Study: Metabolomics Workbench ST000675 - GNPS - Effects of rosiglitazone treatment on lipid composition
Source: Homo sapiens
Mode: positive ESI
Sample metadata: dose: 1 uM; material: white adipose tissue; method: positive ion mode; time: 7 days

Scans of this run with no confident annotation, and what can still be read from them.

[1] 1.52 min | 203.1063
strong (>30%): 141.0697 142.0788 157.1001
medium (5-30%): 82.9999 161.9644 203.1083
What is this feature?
Best ion formula, uncertain: C11H16NaO2+.

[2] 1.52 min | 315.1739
strong (>30%): 117.0710 [C9H9+] 315.1739 [precursor]
medium (5-30%): 91.0564 115.0566 195.1132
weak (<5%): 297.1818
Which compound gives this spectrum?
Best ion formula, uncertain: C23H23O+. This ion alone may not settle the call.

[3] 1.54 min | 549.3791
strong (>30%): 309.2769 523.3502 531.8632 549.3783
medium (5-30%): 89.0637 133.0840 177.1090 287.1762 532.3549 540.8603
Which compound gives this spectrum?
Neutral losses: NH3 to 532.3549. No formula scored well. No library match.

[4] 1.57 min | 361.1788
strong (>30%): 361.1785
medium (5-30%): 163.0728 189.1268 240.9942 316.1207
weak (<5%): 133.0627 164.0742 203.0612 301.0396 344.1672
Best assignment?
Composition C22H26NaO3+; not identified further. This ion alone may not settle the call.

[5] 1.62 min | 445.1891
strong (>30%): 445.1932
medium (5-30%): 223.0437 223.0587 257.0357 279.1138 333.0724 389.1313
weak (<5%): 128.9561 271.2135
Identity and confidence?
Formula candidates: C22H29N4O4S+ (81% of fragment height). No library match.

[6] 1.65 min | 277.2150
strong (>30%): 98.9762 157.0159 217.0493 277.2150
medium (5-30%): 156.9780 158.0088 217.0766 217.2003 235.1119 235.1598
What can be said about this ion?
Best ion formula, uncertain: C16H30NaO2+. This ion alone may not settle the call. Some main peaks are unassigned, so the spectrum may be mixed.

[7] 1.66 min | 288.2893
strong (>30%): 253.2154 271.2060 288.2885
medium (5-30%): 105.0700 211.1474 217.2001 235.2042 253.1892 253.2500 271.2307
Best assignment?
Best ion formula, uncertain: C17H38NO2+. A better scan would help confirm this. Some main peaks are unassigned, so the spectrum may be mixed.

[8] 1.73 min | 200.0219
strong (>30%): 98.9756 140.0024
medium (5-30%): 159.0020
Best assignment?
Reads as calcium adduct ion (CaC6H10NO4+).
